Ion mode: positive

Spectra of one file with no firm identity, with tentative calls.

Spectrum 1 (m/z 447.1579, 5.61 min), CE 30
[60.081]=3 <C3H10N+>
[81.070]=1
[85.028]=45 <C4H5O2+>
[88.039]=1
[91.054]=1
[93.070]=1
[105.070]=1
[119.085]=3 <C9H11+>
[120.011]=1
[122.027]=1
[130.086]=2
[144.102]=3 <C7H14NO2+>
[147.080]=2 <C10H11O+>
[157.050]=4 <C7H9O4+>
[165.091]=1
[226.068]=10 <C8H13NNaO5+>
[226.843]=2
[226.859]=1
[244.079]=7 <C8H15NNaO6+>
[346.110]=4 <C12H21NNaO9+>
[429.148]=7 <C16H26N2NaO10+>
[447.158]=100 <C16H28N2NaO11+ (precursor)>
Result: C16H28N2NaO11+; most likely C16H28N2O11 as [M+Na]+. No structure assigned. Class: Organooxygen compounds. (p = 0.75).
Structure candidates for C16H28N2O11 [M+Na]+, most likely first: NAGOS-2, CC(=O)NC1C(O)OC(CO)C(OC2OC(CO)C(O)C(O)C2NC(C)=O)C1O, p=32% | CC(=O)NC1C(O)OC(COC2OC(CO)C(O)C(O)C2NC(C)=O)C(O)C1O, p=10% | CC(=O)NC1C(O)OC(CO)C(OC2C(CO)OC(O)C(NC(C)=O)C2O)C1O, p=9% | N-Acetylgalactosaminyl-1-4-N-acetylglucosamine, CC(=O)NC(C=O)C(O)C(OC1OC(CO)C(O)C(O)C1NC(C)=O)C(O)CO, p=4% | GlcpNAc-(1->3)-GalpNAc, CC(=O)NC1C(OC2C(O)C(CO)OC(O)C2NC(C)=O)OC(CO)C(O)C1O, p=3% | none of these, p=42%

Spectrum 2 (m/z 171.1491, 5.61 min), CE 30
[70.065]=11 <C4H8N+>
[72.044]=6 <C3H6NO+>
[72.081]=3
[84.081]=15 <C5H10N+>
[86.060]=3
[88.076]=19 <C4H10NO+>
[89.071]=5 <C3H9N2O+>
[95.060]=2
[96.068]=47
[97.076]=9 <C5H9N2+>
[100.076]=60 <C5H10NO+>
[110.079]=3
[111.055]=8
[111.075]=5
[112.112]=8 <C7H14N+>
[114.091]=10 <C6H12NO+>
[124.087]=3
[125.071]=100
[125.090]=14
[141.066]=3
[153.066]=9
[171.149]=66 <C9H19N2O+ (precursor)>
Result: C9H19N2O+; most likely C9H18N2O as [M+H]+. No structure assigned. (p = 0.76)

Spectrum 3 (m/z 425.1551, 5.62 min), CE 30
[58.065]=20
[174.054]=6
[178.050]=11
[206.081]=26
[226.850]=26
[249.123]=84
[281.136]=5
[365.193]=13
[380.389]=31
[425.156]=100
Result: Precursor loses C6H8O6 to 249.123. Low-mass fragments fit 58.065 C3H8N+. No confident formula. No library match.

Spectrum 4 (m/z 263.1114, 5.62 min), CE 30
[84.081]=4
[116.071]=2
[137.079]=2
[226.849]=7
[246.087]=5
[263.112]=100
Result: The ion is C10H16N4NaO3+. Another ion of the same compound would help confirm this.

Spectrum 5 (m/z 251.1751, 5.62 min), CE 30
[72.081]=5 <C4H10N+>
[84.081]=58 <C5H10N+>
[86.096]=3
[101.071]=5 <C4H9N2O+>
[110.071]=93
[114.055]=6 <C5H8NO2+>
[122.096]=52 <C8H12N+>
[130.086]=13 <C6H12NO2+>
[154.047]=3
[164.082]=2
[206.154]=19 <C13H20NO+>
[223.119]=16
[226.844]=5
[251.175]=100 <C14H23N2O2+ (precursor)>
Result: The ion is C14H23N2O2+. (p = 1.00).
Structure candidates, most likely first: 2-amino-6-(5-ethyl-2-methylpyridin-1-ium-1-yl)hexanoic acid, CCc1ccc(C)[n+](CCCCC(N)C(=O)O)c1 as [M]+, p=34% | 6-amino-2-(2-phenylethylamino)hexanoic acid, NCCCCC(NCCc1ccccc1)C(=O)O as [M+H]+, p=4% | none of these, p=62%

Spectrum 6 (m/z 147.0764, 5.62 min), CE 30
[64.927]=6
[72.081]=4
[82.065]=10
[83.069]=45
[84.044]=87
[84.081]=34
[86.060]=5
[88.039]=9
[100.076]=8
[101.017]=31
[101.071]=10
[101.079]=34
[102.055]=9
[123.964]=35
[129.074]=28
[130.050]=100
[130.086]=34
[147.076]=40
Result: Precursor loses NH3 to 130.050, CH2O2 to 101.071. Low-mass fragments fit 130.050 C5H8NO3+, 102.055 C4H8NO2+, 101.071 C4H9N2O+, 100.076 C5H10NO+, 88.039 C3H6NO2+, 84.081 C5H10N+, 84.044 C4H6NO+, 82.065 C5H8N+. Commonly read as 84.081 (lysine or pipecolate immonium), 84.044 (glutamate or glutamine fragment), though other structures fit. No confident formula. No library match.

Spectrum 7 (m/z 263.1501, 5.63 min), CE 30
[84.081]=13 <C5H10N+>
[90.055]=10 <C3H8NO2+>
[132.077]=58 <C4H10N3O2+>
[134.071]=10 <C7H8N3+>
[146.071]=4 <C8H8N3+>
[150.052]=2
[171.076]=2
[199.070]=2
[200.118]=38 <C12H14N3+>
[202.134]=8 <C12H16N3+>
[217.144]=12 <C12H17N4+>
[218.129]=52 <C12H16N3O+>
[226.856]=3
[263.149]=100 <C13H19N4O2+ (precursor)>
Result: Best ion formula, uncertain: C13H19N4O2+. (p = 0.84)

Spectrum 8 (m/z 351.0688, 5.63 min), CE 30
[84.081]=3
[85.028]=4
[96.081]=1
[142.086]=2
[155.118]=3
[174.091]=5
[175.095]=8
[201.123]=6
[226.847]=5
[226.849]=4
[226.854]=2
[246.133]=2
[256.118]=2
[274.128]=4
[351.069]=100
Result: Low-mass fragments fit 142.086 C7H12NO2+, 96.081 C6H10N+, 85.028 C4H5O2+, 84.081 C5H10N+. Commonly read as 84.081 (lysine or pipecolate immonium), though other structures fit. No confident formula. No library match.

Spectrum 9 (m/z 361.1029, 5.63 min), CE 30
[185.071]=100 <C11H9N2O+>
[361.103]=38 <C17H17N2O7+ (precursor)>
Result: C17H17N2O7+; most likely C17H16N2O7 as [M+H]+. No structure assigned. (p = 0.78).
Structure candidates for C17H16N2O7 [M+H]+, most likely first: O=C(O)C1OC(Oc2ccc3ccc4[nH]cnc4c3c2)C(O)C(O)C1O (in silico), p=7% | O=C(O)C1OC(Oc2ccc3c(c2)Cc2ccnnc2-3)C(O)C(O)C1O (in silico), p=4% | none of these, p=89%

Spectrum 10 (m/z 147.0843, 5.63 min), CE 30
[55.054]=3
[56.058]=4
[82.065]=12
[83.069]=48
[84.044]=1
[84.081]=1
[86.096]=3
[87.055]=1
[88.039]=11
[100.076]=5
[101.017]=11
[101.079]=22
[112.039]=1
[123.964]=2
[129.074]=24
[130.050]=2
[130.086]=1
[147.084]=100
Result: Precursor loses H2O to 129.074, CH2O2 to 101.079, CH2O2 + H2O to 83.069. Low-mass fragments fit 86.096 C5H12N+, 55.054 C4H7+. No confident formula. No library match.

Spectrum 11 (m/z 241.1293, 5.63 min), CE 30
[95.060]=2
[110.071]=100 <C5H8N3+>
[111.055]=3
[112.050]=3
[113.054]=2
[121.040]=3
[122.071]=17 <C6H8N3+>
[146.071]=4
[152.082]=8 <C7H10N3O+>
[153.066]=5 <C7H9N2O2+>
[164.082]=30 <C8H10N3O+>
[170.092]=58 <C7H12N3O2+>
[180.077]=7 <C8H10N3O2+>
[181.108]=13 <C8H13N4O+>
[192.077]=7 <C9H10N3O2+>
[194.092]=2
[206.092]=3
[209.103]=5 <C9H13N4O2+>
[212.103]=6 <C9H14N3O3+>
[224.103]=71 <C10H14N3O3+>
[226.066]=3
[241.129]=90 <C10H17N4O3+ (precursor)>
Result: [M+H]+ of C10H16N4O3; a weak lead is COC(=O)C(Cc1cnc[nH]1)NC(=O)CCN or something close to it. (p = 0.52).
Structure candidates for C10H16N4O3 [M+H]+, most likely first: COC(=O)C(Cc1cnc[nH]1)NC(=O)CCN, p=38% | none of these, p=62%

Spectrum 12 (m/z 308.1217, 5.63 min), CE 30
[70.065]=1
[84.081]=2 <C5H10N+>
[98.021]=5 <C2H5NNaO2+>
[154.047]=5 <C5H9NNaO3+>
[162.091]=3 <C10H12NO+>
[170.022]=1
[171.024]=1
[177.063]=4 <C7H10N2NaO2+>
[195.074]=42 <C7H12N2NaO3+>
[226.845]=2
[308.122]=100 <C12H19N3NaO5+ (precursor)>
Result: [M+Na]+ of C12H19N3O5; a weak lead is Glycyl-prolyl-hydroxyproline, NCC(=O)N1CCCC1C(=O)N1CC(O)CC1C(=O)O or something close to it. (p = 0.51).
Structure candidates for C12H19N3O5 [M+Na]+, most likely first: Glycyl-prolyl-hydroxyproline, NCC(=O)N1CCCC1C(=O)N1CC(O)CC1C(=O)O, p=41% | O=C(NCC(=O)N1CC(O)CC1C(=O)O)C1CCCN1 (in silico), p=4% | Gly-Pro-Hyp, NCC(=O)N1CCCC1C(=O)N1CCC(O)C1C(=O)O, p=3% | none of these, p=52%

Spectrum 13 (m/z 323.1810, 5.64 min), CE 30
[69.034]=1 <C4H5O+>
[84.081]=23 <C5H10N+>
[85.065]=1 <C5H9O+>
[86.096]=1 <C5H12N+>
[98.097]=2 <C6H12N+>
[99.044]=1 <C5H7O2+>
[126.091]=6 <C7H12NO+>
[128.071]=2 <C6H10NO2+>
[129.102]=3 <C6H13N2O+>
[130.086]=9 <C6H12NO2+>
[152.092]=1 <C5H14NO4+>
[155.119]=2 <C8H15N2O+>
[163.050]=1 <C8H7N2O2+>
[171.113]=2 <C8H15N2O2+>
[172.097]=1 <C8H14NO3+>
[189.123]=2 <C8H17N2O3+>
[191.045]=15
[200.128]=4 <C10H18NO3+>
[201.123]=1 <C9H17N2O3+>
[218.138]=3 <C10H20NO4+>
[226.847]=3
[231.134]=3 <C10H19N2O4+>
[245.149]=1 <C11H21N2O4+>
[263.160]=2 <C11H23N2O5+>
[281.170]=2 <C11H25N2O6+>
[287.161]=2 <C13H23N2O5+>
[305.171]=8 <C13H25N2O6+>
[323.181]=100 <C13H27N2O7+ (precursor)>
Result: [M+H]+ of C13H26N2O7; probably CC(=O)NC(CCCCNCC(O)C(O)C(O)CO)C(=O)O or a near isomer. Class: Carboxylic acids and derivatives. (p = 0.77).
Structure candidates for C13H26N2O7 [M+H]+, most likely first: CC(=O)NC(CCCCNCC(O)C(O)C(O)CO)C(=O)O, p=15% | none of these, p=85%

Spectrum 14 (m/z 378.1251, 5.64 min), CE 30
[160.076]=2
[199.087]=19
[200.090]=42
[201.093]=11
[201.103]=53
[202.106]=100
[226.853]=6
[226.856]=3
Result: No confident formula. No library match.

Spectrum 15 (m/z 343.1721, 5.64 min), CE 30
[70.065]=16 <C4H8N+>
[71.049]=1 <C4H7O+>
[84.044]=9 <C4H6NO+>
[84.081]=1 <C5H10N+>
[86.060]=1 <C4H8NO+>
[95.060]=2 <C5H7N2+>
[112.087]=4 <C5H10N3+>
[113.071]=1 <C5H9N2O+>
[115.087]=6 <C5H11N2O+>
[116.071]=2 <C5H10NO2+>
[129.066]=2 <C5H9N2O2+>
[139.050]=1 <C6H7N2O2+>
[140.082]=2 <C6H10N3O+>
[173.092]=3 <C7H13N2O3+>
[181.097]=8 <C9H13N2O2+>
[209.092]=13 <C10H13N2O3+>
[215.114]=4 <C8H15N4O3+>
[226.844]=2
[240.146]=2 <C10H18N5O2+>
[240.232]=13
[251.114]=6 <C11H15N4O3+>
[268.141]=3 <C11H18N5O3+>
[286.151]=6 <C11H20N5O4+>
[309.119]=2
[326.147]=1 <C13H20N5O5+>
[343.173]=100 <C13H23N6O5+ (precursor)>
Result: C13H23N6O5+; most likely C13H22N6O5 as [M+H]+. No structure assigned. (p = 0.78)

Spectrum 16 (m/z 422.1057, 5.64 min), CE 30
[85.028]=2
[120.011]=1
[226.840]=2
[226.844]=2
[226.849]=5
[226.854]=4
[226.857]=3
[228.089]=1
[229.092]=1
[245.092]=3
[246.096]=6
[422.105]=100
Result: The ion is C14H25KNO11+. Another ion of the same compound would help confirm this.

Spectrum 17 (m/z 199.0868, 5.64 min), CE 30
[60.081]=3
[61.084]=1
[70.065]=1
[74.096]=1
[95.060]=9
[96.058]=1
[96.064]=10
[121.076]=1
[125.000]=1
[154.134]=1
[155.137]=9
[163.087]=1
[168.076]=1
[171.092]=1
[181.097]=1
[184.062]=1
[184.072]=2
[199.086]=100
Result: Precursor loses CO to 171.092. Low-mass fragments fit 171.092 C11H11N2+, 121.076 C7H9N2+, 60.081 C3H10N+. No confident formula. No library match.

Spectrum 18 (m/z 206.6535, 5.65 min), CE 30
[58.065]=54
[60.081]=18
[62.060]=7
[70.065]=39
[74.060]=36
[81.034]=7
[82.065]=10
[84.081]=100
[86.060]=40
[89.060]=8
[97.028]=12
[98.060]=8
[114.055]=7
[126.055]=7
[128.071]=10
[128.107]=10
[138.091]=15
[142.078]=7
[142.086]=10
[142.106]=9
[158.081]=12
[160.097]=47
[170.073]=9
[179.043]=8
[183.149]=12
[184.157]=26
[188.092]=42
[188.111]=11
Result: No confident formula. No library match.

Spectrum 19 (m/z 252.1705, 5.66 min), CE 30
[84.081]=100 <C5H10N+>
[104.107]=6 <C5H14NO+>
[123.092]=12 <C7H11N2+>
[130.086]=41 <C6H12NO2+>
[195.003]=2
[207.149]=14 <C12H19N2O+>
[235.082]=3
[252.170]=62 <C13H22N3O2+ (precursor)>
Result: C13H22N3O2+; most likely C13H22N3O2 as [M]+. No structure assigned. (p = 0.89).
Structure candidates for C13H22N3O2 [M]+, most likely first: CN(C)c1cc[n+](CCCCC(N)C(=O)O)cc1 (in silico), p=20% | none of these, p=80%
